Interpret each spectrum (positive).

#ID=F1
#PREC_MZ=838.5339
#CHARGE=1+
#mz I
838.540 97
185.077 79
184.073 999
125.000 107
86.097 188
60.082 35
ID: Tentative composition C44H82KNO9P+. Another ion of the same compound would help confirm this. Confidence 0.60. RT = 240 s.
Peak formulas, by exact mass: m/z 86.097 C5H12N+; m/z 838.540 C44H82KNO9P+ precursor

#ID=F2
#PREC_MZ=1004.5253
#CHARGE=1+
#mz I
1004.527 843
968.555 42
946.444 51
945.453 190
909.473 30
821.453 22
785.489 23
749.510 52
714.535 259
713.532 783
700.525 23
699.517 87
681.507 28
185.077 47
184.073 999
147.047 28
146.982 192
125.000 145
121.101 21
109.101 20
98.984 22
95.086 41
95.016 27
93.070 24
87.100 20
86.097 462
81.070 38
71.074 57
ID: Losses from the precursor: C3H9N to 945.453. Low-mass fragments fit 86.097 C5H12N+. No formula scored well. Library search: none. RT = 265 s

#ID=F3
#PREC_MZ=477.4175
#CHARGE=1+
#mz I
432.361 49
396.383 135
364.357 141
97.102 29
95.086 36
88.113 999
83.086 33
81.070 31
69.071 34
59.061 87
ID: Low-mass fragments fit 88.113 C5H14N+, 59.061 C2H7N2+. No formula scored well. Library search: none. RT = 246 s

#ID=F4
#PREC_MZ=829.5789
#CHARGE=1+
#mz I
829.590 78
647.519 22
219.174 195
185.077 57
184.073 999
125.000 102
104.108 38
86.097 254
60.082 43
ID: Tentative composition C45H83NO10P+. The selected precursor is its M+1 isotope peak. Confidence 0.72. RT = 281 s

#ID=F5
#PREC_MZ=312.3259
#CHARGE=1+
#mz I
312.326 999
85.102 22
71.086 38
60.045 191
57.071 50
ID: [M+H]+ of C20H41NO; a weak lead is N-octadecylacetamide, CCCCCCCCCCCCCCCCCCNC(C)=O or something close to it. Confidence 0.69. RT = 242 s.
Ranked candidates for C20H41NO [M+H]+: N-octadecylacetamide, CCCCCCCCCCCCCCCCCCNC(C)=O 69%; none of these 31%
Peak formulas, by exact mass: m/z 57.071 C4H9+; m/z 60.045 C2H6NO+; m/z 71.086 C5H11+; m/z 85.102 C6H13+; m/z 312.326 C20H42NO+ precursor

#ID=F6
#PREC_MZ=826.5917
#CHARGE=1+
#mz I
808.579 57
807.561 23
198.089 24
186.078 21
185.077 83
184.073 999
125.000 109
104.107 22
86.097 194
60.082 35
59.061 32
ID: C46H85NO9P+; most likely C46H84NO9P as [M+H]+. No structure assigned. Class: Glycerophospholipids. Confidence 0.86. RT = 274 s.
Peak formulas, by exact mass: m/z 86.097 C5H12N+; m/z 125.000 C2H6O4P+

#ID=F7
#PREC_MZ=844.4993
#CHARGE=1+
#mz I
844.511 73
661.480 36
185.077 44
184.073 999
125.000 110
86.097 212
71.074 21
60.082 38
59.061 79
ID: Low-mass fragments fit 86.097 C5H12N+, 59.061 C2H7N2+. No formula scored well. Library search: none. RT = 287 s

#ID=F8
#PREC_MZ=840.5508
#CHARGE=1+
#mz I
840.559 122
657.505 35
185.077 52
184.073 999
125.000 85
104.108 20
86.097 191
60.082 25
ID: Tentative composition C44H84KNO9P+. Another ion of the same compound would help confirm this. Confidence 0.76. RT = 254 s.
Peak formulas, by exact mass: m/z 86.097 C5H12N+; m/z 840.559 C44H84KNO9P+ precursor

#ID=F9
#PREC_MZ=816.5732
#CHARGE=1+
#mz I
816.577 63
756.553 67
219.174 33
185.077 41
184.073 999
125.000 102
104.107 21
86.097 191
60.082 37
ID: Tentative composition C44H83NO10P+. Class: Glycerophospholipids. Confidence 0.81. RT = 244 s.
Peak formulas, by exact mass: m/z 86.097 C5H12N+; m/z 125.000 C2H6O4P+; m/z 756.553 C42H79NO8P+ (C2H4O2 lost); m/z 816.577 C44H83NO10P+ precursor

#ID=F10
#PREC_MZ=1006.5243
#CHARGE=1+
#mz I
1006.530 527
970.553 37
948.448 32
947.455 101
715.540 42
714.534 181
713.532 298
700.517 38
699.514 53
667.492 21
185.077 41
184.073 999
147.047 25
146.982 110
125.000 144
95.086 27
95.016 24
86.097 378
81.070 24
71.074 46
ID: Losses from the precursor: C3H9N to 947.455. Low-mass fragments fit 86.097 C5H12N+. No formula scored well. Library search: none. RT = 262 s

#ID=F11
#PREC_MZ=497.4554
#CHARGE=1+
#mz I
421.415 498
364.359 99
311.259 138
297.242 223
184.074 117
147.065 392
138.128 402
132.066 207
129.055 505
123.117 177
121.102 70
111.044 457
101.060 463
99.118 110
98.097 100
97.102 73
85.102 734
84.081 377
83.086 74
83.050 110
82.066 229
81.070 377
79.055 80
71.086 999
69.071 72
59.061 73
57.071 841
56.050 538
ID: Low-mass fragments fit 138.128 C9H16N+, 132.066 C5H10NO3+, 123.117 C9H15+, 121.102 C9H13+, 99.118 C7H15+, 98.097 C6H12N+, 97.102 C7H13+, 85.102 C6H13+, 84.081 C5H10N+, 83.086 C6H11+, 83.050 C5H7O+, 82.066 C5H8N+, 81.070 C6H9+, 79.055 C6H7+, 71.086 C5H11+, 69.071 C5H9+, 59.061 C2H7N2+, 57.071 C4H9+, 56.050 C3H6N+. Possible markers: 84.081 (lysine or pipecolate immonium). No formula scored well. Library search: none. RT = 267 s

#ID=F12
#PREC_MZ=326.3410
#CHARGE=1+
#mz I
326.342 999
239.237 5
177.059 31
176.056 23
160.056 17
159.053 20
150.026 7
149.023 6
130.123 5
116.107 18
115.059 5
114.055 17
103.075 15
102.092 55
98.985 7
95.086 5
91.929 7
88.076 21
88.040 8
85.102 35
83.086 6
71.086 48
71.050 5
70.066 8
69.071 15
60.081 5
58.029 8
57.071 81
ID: C21H44NO+; most likely C21H43NO as [M+H]+. No structure assigned. Class: Fatty Acyls. Confidence 0.94. RT = 271 s.
Ranked candidates for C21H43NO [M+H]+: N-methylicosanamide, CCCCCCCCCCCCCCCCCCCC(=O)NC 25%; none of these 75%
Peak formulas, by exact mass: m/z 57.071 C4H9+; m/z 58.029 C2H4NO+; m/z 60.081 C3H10N+; m/z 69.071 C5H9+; m/z 70.066 C4H8N+; m/z 71.050 C4H7O+; m/z 71.086 C5H11+; m/z 83.086 C6H11+; m/z 85.102 C6H13+; m/z 88.076 C4H10NO+; m/z 95.086 C7H11+; m/z 102.092 C5H12NO+; m/z 116.107 C6H14NO+; m/z 130.123 C7H16NO+; m/z 239.237 C16H31O+ (C5H13N lost); m/z 326.342 C21H44NO+ precursor

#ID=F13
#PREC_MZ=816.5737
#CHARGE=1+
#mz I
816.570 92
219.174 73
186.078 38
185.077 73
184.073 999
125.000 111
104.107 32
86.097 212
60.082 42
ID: Tentative composition C44H83NO10P+. Class: Glycerophospholipids. Confidence 0.81. RT = 273 s.
Peak formulas, by exact mass: m/z 60.082 C3H10N+; m/z 86.097 C5H12N+; m/z 125.000 C2H6O4P+; m/z 219.174 C15H23O+; m/z 816.570 C44H83NO10P+ precursor

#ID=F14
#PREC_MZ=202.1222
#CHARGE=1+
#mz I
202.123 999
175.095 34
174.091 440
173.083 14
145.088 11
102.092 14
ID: [M+H]+ of C13H15NO; best candidate, uncertain: 6-ethoxy-2,4-dimethylquinoline, CCOc1ccc2nc(C)cc(C)c2c1. Confidence 0.67. RT = 255 s.
Ranked candidates for C13H15NO [M+H]+: 6-ethoxy-2,4-dimethylquinoline, CCOc1ccc2nc(C)cc(C)c2c1 67%; none of these 33%
Peak formulas, by exact mass: m/z 174.091 C11H12NO+ (C2H4 lost); m/z 202.123 C13H16NO+ precursor

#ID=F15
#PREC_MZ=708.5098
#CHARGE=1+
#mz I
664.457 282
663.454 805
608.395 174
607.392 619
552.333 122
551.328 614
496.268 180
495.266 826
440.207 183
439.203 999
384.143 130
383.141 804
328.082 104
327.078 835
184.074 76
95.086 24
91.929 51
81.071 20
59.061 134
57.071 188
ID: Losses from the precursor: C2H7N to 663.454. Low-mass fragments fit 59.061 C2H7N2+, 57.071 C4H9+. No formula scored well. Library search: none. RT = 285 s

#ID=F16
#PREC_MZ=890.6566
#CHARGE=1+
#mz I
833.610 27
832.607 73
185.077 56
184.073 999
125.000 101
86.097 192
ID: A weak lead: PC 44:7, C52H90NO8P, [M+H]+. The selected precursor is its M+2 isotope peak. Confidence 0.63. RT = 252 s

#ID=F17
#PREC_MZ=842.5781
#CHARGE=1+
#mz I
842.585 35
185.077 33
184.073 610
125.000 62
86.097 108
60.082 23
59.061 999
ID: Low-mass fragments fit 86.097 C5H12N+, 59.061 C2H7N2+. No formula scored well. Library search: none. RT = 282 s

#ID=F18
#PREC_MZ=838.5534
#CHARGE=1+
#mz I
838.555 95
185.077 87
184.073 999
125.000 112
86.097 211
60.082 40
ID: Tentative composition C44H82NNaO10P+. Class: Glycerophospholipids. Another ion of the same compound would help confirm this. Confidence 0.78. RT = 265 s.
Peak formulas, by exact mass: m/z 86.097 C5H12N+; m/z 838.555 C44H82NNaO10P+ precursor

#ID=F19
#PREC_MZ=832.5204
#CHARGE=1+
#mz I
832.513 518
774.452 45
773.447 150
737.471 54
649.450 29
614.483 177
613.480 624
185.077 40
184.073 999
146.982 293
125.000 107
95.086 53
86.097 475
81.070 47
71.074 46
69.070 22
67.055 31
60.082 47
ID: Losses from the precursor: C3H9N to 773.447. Low-mass fragments fit 95.086 C7H11+, 86.097 C5H12N+. No formula scored well. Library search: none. RT = 275 s

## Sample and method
Source: Homo sapiens
Preparation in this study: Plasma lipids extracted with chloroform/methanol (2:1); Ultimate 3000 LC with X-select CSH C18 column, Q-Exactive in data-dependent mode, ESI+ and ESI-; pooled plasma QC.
Extract: chloroform/methanol (2:1)
Material: plasma
Dataset: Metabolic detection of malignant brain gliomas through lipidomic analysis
